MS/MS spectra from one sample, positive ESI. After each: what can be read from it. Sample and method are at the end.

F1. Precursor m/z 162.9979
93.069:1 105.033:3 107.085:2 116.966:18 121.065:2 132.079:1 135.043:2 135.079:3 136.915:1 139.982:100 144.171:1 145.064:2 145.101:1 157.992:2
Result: Reads as inorganic or metal-containing ion. (p = 0.80). It comes off at 422 s.

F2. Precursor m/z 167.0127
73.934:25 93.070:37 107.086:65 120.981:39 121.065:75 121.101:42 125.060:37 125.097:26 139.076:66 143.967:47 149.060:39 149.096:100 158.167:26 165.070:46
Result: Reads as inorganic or metal-containing ion. A better scan would help confirm this. (p = 0.73). It comes off at 397 s.

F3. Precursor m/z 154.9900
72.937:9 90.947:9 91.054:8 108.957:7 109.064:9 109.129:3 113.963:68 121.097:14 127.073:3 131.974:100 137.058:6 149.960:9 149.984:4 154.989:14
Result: Reads as inorganic or metal-containing ion. (p = 0.80). It comes off at 421 s.

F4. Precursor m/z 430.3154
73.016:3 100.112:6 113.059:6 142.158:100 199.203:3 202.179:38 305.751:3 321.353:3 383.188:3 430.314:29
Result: Formula candidates: C23H44NO6+ (score 0.53, explains 77%). The first would be C23H43NO6 as [M+H]+. Under C23H44NO6+: peaks explained: 202.179 C11H24NO2+, 142.158 C9H20N+, 113.059 C6H9O2+, 100.112 C6H14N+. It comes off at 414 s.

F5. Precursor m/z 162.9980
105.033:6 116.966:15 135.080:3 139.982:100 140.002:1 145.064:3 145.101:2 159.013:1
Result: Reads as inorganic or metal-containing ion. (p = 0.80). It comes off at 395 s.

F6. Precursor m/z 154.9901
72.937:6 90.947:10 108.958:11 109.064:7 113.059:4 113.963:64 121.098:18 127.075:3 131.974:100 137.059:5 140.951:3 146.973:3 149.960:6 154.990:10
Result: Reads as inorganic or metal-containing ion. (p = 0.80). It comes off at 397 s.

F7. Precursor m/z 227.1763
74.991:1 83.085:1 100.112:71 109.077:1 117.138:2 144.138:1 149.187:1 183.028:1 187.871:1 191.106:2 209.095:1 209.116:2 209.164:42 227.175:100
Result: Tentatively 1,8-diazacyclotetradecane-2,7-dione, O=C1CCCCC(=O)NCCCCCCN1 (C12H22N2O2, [M+H]+). (p = 0.63). It comes off at 396 s.
Structure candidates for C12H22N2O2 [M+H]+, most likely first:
  1,8-diazacyclotetradecane-2,7-dione, O=C1CCCCC(=O)NCCCCCCN1 0.63
  something else 0.37
Annotated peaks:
  100.112 C6H14N+
  209.164 C12H21N2O+ loss of H2O
  227.175 precursor

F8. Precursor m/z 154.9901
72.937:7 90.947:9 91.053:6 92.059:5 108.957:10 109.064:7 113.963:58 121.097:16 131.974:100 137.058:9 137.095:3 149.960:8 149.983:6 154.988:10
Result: Reads as inorganic or metal-containing ion. (p = 0.80). It comes off at 395 s.

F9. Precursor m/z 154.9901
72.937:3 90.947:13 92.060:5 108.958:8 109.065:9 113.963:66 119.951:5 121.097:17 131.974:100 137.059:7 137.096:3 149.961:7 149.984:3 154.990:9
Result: Reads as inorganic or metal-containing ion. (p = 0.80). It comes off at 410 s.

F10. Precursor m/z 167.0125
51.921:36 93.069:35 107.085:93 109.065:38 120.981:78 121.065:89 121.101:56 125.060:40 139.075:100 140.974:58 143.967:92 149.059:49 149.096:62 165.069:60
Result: Reads as inorganic or metal-containing ion. A better scan would help confirm this. (p = 0.72). It comes off at 412 s.

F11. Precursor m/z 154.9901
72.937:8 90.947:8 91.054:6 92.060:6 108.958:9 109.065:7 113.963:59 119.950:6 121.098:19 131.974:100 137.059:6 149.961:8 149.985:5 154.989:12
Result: Reads as inorganic or metal-containing ion. (p = 0.80). It comes off at 408 s.

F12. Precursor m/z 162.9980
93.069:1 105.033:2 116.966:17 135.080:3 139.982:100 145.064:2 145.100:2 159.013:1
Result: Reads as inorganic or metal-containing ion. (p = 0.80). It comes off at 385 s.

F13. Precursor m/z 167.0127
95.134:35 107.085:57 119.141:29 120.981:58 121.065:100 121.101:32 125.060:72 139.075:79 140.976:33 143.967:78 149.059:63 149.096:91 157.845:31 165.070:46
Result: Reads as inorganic or metal-containing ion. A better scan would help confirm this. (p = 0.71). It comes off at 410 s.

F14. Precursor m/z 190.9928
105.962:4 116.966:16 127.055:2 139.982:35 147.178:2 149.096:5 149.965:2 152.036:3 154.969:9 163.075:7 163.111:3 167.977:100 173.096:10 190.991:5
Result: Reads as inorganic or metal-containing ion. (p = 0.80). It comes off at 373 s.

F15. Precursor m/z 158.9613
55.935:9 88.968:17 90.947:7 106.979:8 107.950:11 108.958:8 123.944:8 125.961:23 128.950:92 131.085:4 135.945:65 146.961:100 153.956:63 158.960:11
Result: Reads as inorganic or metal-containing ion. (p = 0.80). It comes off at 399 s.

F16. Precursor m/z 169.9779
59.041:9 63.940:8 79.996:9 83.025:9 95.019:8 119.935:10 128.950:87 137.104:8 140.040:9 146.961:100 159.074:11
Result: Reads as inorganic or metal-containing ion. A better scan would help confirm this. (p = 0.74). It comes off at 401 s.

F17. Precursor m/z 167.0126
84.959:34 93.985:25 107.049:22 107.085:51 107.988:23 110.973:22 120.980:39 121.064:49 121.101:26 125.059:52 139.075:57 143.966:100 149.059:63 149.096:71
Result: Reads as inorganic or metal-containing ion. A better scan would help confirm this. (p = 0.74). It comes off at 382 s.

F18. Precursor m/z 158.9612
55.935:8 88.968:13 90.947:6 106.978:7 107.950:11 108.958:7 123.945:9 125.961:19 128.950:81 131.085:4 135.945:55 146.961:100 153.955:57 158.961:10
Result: Reads as inorganic or metal-containing ion. (p = 0.80). It comes off at 410 s.

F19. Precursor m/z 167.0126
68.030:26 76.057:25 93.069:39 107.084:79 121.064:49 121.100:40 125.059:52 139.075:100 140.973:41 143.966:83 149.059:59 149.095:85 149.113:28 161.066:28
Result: Reads as inorganic or metal-containing ion. A better scan would help confirm this. (p = 0.77). It comes off at 386 s.

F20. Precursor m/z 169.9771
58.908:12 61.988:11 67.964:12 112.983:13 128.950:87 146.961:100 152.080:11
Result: Reads as inorganic or metal-containing ion. A better scan would help confirm this. (p = 0.78). It comes off at 414 s.

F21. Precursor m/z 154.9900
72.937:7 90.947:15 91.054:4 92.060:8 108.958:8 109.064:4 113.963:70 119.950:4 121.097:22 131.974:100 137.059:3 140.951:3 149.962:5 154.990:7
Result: Reads as inorganic or metal-containing ion. (p = 0.80). It comes off at 423 s.

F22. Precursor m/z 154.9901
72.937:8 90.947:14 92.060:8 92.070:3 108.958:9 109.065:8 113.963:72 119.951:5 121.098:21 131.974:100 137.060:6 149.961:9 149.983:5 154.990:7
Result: Reads as inorganic or metal-containing ion. (p = 0.80). It comes off at 384 s.

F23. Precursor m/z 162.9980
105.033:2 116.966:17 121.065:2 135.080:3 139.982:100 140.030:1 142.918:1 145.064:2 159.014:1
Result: Reads as inorganic or metal-containing ion. (p = 0.80). It comes off at 411 s.

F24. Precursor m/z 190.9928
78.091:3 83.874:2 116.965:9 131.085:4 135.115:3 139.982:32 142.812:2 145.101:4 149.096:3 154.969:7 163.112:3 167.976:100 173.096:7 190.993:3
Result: Reads as inorganic or metal-containing ion. (p = 0.80). It comes off at 390 s.

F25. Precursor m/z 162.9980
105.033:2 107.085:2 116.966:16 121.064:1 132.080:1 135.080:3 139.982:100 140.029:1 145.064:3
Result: Reads as inorganic or metal-containing ion. (p = 0.80). It comes off at 382 s.

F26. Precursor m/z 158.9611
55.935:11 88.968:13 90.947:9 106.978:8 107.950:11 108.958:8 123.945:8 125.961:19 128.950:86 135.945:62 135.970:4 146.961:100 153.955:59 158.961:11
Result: Reads as inorganic or metal-containing ion. (p = 0.80). It comes off at 413 s.

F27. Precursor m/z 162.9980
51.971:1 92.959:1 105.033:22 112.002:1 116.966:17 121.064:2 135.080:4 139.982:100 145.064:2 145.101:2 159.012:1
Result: Reads as inorganic or metal-containing ion. (p = 0.80). It comes off at 397 s.

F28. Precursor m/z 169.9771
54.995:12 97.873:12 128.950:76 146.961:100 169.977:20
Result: Reads as inorganic or metal-containing ion. A better scan would help confirm this. (p = 0.78). It comes off at 403 s.

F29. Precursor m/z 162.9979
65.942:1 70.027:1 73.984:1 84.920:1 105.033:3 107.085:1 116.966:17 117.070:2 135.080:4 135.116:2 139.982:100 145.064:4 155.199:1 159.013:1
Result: Reads as inorganic or metal-containing ion. (p = 0.80). It comes off at 423 s.

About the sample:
Instrument: LTQ Orbitrap Elite
Run type: blank
Study: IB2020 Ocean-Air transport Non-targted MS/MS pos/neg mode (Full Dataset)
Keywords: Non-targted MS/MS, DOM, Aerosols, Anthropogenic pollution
